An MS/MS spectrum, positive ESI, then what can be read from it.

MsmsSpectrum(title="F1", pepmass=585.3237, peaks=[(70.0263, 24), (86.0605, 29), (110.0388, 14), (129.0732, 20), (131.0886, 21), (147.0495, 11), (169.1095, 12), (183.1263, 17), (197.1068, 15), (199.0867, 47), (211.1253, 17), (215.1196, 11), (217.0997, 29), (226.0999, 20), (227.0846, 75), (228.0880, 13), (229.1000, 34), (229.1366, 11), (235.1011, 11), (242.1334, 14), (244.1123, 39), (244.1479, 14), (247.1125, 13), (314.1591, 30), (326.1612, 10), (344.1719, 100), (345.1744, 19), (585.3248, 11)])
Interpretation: Low-mass fragments fit 86.0605 C4H8NO+. Retention 2.6 min.

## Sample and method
Study organism: Skin microbe isolates
Mass spectrometer: impact HD
Extract: SPE HLB, 100% MeOH elution
Medium: TSB
Material: culture extract of skin isolate
Setting: human skin isolate
Title: Human Skin Microbiome Isolates
Keywords: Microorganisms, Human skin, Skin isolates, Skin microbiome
